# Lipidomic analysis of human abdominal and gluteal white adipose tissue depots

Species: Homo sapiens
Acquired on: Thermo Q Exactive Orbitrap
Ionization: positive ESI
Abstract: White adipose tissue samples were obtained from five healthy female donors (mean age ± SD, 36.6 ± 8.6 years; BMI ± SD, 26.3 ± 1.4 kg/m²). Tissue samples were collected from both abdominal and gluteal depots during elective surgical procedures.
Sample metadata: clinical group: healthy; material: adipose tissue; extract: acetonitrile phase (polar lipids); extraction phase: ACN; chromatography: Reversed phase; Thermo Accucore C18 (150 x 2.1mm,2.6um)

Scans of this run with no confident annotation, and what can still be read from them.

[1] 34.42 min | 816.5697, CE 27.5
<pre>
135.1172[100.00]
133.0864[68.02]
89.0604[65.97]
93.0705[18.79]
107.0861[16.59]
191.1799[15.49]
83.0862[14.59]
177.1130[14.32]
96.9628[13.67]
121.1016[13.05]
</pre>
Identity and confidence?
Tentative composition C40H82NO15+. The call may need more than this one scan.
Peaks: 83.0862: C6H11+; 89.0604: C4H9O2+; 93.0705: C7H9+; 107.0861: C8H11+; 121.1016: C9H13+; 133.0864: C6H13O3+; 135.1172: C10H15+; 177.1130: C8H17O4+; 191.1799: C14H23+
Chance of each structure for C40H78O15 [M+NH4]+: CCCCCCCC(=O)OCCOCCOCCOCCOCCOCCOCCOCCOCCOCCOCCOCCOC(=O)CCCCCCC: 31%; CCCCCCCCCC(=O)OCCOCCOCCOCCOCCOCCOCCOCCOCCOCCOCCOCCOC(=O)CCCCC: 8%; CCCCC(CC)C(=O)OCCOCCOCCOCCOCCOCCOCCOCCOCCOCCOCCOCCOC(=O)C(CC)CCCC: 8%; CCCCCCCC(=O)OCCOCCOCCOCCOCCOCCOCCOCCOCCOCCOCCOCCOC(=O)C(CC)CCCC: 6%; other: 47%

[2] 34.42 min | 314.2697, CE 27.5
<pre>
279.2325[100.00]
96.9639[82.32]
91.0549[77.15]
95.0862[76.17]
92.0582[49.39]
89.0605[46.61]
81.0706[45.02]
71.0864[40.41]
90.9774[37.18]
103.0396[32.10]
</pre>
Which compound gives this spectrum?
Tentatively the lipid FA 18:2;O (C18H32O3, [M+NH4]+). The spectrum may be mixed.
Peaks: 71.0864: C5H11+; 81.0706: C6H9+; 91.0549: C7H7+; 95.0862: C7H11+; 103.0396: C4H7O3+; 279.2325: C18H31O2+ loss of H2O + NH3

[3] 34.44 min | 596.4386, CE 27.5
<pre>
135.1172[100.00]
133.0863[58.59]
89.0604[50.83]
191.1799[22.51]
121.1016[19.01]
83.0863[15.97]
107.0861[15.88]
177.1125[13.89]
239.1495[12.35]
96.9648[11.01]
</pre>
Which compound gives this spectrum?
Tentative composition C30H62NO10+.
Peaks: 83.0863: C6H11+; 89.0604: C4H9O2+; 107.0861: C8H11+; 121.1016: C9H13+; 133.0863: C6H13O3+; 135.1172: C10H15+; 177.1125: C8H17O4+; 191.1799: C14H23+; 239.1495: C10H23O6+
